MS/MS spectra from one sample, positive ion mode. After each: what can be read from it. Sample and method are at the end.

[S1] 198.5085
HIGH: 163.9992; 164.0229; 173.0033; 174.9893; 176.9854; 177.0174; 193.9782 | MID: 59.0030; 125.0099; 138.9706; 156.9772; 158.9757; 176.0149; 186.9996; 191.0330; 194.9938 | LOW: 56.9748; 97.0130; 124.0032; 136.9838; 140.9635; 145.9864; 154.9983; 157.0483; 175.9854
Reads as inorganic or metal-containing ion. A better scan would help confirm this. Confidence 0.71. Retention time: 3.9 min.

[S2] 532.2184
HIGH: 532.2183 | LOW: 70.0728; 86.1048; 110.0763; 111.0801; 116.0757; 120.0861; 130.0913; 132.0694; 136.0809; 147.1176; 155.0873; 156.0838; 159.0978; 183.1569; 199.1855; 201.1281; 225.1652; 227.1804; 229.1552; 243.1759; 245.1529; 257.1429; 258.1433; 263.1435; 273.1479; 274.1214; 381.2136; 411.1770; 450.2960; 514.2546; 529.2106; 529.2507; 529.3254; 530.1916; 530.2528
Small ions: 155.0873 C12H11+, 147.1176 C11H15+. No formula scored well. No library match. Retention time: 3.9 min.

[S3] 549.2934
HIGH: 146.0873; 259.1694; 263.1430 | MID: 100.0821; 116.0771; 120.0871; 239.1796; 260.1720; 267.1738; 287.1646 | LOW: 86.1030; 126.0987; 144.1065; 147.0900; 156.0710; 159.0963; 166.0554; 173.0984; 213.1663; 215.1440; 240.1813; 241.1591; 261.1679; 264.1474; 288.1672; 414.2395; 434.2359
Ion formula probably C27H41N4O8+. Confidence 0.63. Retention time: 3.7 min.
Fragment ions: 414.2395 C23H32N3O4+; 241.1591 C17H21O+; 239.1796 C18H23+; 213.1663 C16H21+

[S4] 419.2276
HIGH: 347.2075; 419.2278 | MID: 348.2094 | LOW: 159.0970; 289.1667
C18H36NaO9+; most likely C18H36O9 as [M+Na]+. No structure assigned. Confidence 0.88. Retention time: 4.0 min.
Possible structures for C18H36O9 [M+Na]+ (probability): CCCOCCOCCOCCOCCOCCOCCOCCC(=O)O, p=0.06; O=C(O)CCOCCCOCCCOCCCOCCCOCC(O)CO (in silico), p=0.04; CC(C)OCCOCCOCCOCCOCCOCCOCCC(=O)O, p=0.04; COCCOCCOCCOCCOCCCOCCCOCCC(=O)O (in silico), p=0.03; other, p=0.83

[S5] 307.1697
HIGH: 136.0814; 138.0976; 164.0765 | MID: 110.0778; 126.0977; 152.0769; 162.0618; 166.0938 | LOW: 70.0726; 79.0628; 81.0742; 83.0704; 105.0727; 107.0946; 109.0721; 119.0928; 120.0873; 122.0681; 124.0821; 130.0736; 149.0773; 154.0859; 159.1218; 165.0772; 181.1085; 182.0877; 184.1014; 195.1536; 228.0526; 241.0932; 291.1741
Ion formula probably C16H23N2O4+. A better scan would help confirm this. Much of the strong signal is not assigned to this ion. Retention time: 3.7 min.

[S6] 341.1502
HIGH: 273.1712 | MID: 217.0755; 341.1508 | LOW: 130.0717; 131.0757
Ion formula probably C17H22N2NaO4+. Another ion of the same compound would help confirm this. Much of the strong signal is not assigned to this ion. Retention time: 4.0 min.

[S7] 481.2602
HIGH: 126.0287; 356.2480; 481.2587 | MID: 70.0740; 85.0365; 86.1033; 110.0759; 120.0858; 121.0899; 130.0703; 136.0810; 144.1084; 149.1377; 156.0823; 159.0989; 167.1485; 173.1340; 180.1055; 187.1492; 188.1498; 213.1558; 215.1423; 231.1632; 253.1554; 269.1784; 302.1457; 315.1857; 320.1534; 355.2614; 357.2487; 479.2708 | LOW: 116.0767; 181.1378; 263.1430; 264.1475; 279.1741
C21H41N2O8S+; most likely C21H40N2O8S as [M+H]+. No structure assigned. Likely class: Fatty Acyls. A better scan would help confirm this. Confidence 0.89. Retention time: 3.8 min.
Fragment ions: 481.2587 C21H41N2O8S+ (precursor); 356.2480 C19H34NO5+; 355.2614 C19H35N2O4+; 320.1534 C14H26NO5S+; 302.1457 C14H24NO4S+; 279.1741 C12H27N2O3S+; 264.1475 C11H22NO6+; 253.1554 C13H21N2O3+; 187.1492 C14H19+; 180.1055 C7H18NO2S+; 173.1340 C13H17+; 156.0823 C11H10N+; 136.0810 C5H14NOS+; 130.0703 C6H12NS+; 120.0858 C5H14NS+
Possible structures for C21H40N2O8S [M+H]+ (probability): C[N+](C)(C)CC(CC(=O)[O-])OC(=O)CCCCCCCCCCC(=O)NCCS(=O)(=O)O (in silico), p=0.18; other, p=0.82

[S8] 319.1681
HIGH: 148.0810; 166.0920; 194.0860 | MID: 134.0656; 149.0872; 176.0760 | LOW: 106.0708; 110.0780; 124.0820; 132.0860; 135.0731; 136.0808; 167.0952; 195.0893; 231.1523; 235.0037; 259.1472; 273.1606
Composition C17H23N2O4+; not identified further. A better scan would help confirm this. Much of the strong signal is not assigned to this ion. Retention time: 4.0 min.

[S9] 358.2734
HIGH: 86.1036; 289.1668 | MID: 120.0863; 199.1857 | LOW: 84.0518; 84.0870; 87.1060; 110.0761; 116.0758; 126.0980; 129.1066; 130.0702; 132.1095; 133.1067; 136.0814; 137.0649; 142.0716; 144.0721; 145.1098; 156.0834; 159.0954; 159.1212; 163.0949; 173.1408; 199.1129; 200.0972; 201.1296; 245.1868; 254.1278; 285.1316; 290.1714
Ion formula probably C18H36N3O4+. Much of the strong signal is not assigned to this ion. Retention time: 3.6 min.

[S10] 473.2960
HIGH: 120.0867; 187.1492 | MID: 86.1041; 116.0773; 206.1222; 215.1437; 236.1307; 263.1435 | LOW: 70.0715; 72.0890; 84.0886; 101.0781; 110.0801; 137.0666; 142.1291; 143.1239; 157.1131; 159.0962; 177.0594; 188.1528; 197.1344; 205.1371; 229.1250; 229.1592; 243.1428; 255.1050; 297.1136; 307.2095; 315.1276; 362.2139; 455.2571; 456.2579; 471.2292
C22H41N4O7+; most likely C22H40N4O7 as [M+H]+. No structure assigned. A better scan would help confirm this. Confidence 0.75. Retention time: 3.7 min.
Fragment ions: 255.1050 C16H15O3+; 236.1307 C13H18NO3+; 229.1592 C16H21O+; 229.1250 C15H17O2+; 215.1437 C15H19O+; 187.1492 C14H19+

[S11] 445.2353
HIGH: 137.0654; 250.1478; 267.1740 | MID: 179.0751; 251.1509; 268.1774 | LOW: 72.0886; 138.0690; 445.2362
Tentatively JBIR-94, COc1cc(CCC(=O)NCCCCNC(=O)CCc2ccc(O)c(OC)c2)ccc1O (C24H32N2O6, [M+H]+). Confidence 0.67. Retention time: 3.9 min.
Possible structures for C24H32N2O6 [M+H]+ (probability): JBIR-94, COc1cc(CCC(=O)NCCCCNC(=O)CCc2ccc(O)c(OC)c2)ccc1O, p=0.67; other, p=0.33

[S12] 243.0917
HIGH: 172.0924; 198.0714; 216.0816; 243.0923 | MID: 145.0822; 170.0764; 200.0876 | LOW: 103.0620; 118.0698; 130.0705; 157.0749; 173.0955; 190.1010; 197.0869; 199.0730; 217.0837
Precursor loses HCN to 216.0816, CH3NO to 198.0714. Formula candidates: C9H15N4O2S+ 0.76. If right, neutral C9H14N4O2S, [M+H]+. Under C9H15N4O2S+: main product ions: 216.0816 C8H14N3O2S+, 200.0876 C8H14N3OS+, 198.0714 C8H12N3OS+, 172.0924 C7H14N3S+, 170.0764 C7H12N3S+, 130.0705 C6H12NS+, 118.0698 C5H12NS+. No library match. Retention time: 3.8 min.

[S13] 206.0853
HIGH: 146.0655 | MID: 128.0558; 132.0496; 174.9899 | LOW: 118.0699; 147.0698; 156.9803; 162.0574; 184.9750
Precursor loses C2H4O2 to 146.0655. Formula candidates: C8H16NO3S+ 0.35. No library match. Retention time: 3.7 min.

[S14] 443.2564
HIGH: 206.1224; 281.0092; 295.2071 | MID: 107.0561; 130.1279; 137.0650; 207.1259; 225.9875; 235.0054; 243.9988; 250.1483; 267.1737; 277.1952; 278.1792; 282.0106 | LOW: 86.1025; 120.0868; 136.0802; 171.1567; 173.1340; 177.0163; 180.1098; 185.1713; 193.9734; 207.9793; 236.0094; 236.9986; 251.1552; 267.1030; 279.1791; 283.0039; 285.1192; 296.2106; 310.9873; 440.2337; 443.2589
Ion formula probably C25H35N2O5+. A better scan would help confirm this. Much of the strong signal is not assigned to this ion. Retention time: 3.9 min.

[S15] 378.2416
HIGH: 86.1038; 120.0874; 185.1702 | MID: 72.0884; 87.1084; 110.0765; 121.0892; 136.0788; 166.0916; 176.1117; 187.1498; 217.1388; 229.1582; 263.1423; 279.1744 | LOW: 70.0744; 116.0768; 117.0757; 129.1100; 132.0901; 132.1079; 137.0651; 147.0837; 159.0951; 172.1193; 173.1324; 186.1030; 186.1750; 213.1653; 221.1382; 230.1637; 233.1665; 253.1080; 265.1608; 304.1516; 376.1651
Ion formula probably C20H32N3O4+. A better scan would help confirm this. Much of the strong signal is not assigned to this ion. Retention time: 3.6 min.

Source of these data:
MS platform: impact
Run type: pooled QC
Method: LC-MS C18 positive ESI, maXis Impact
Repository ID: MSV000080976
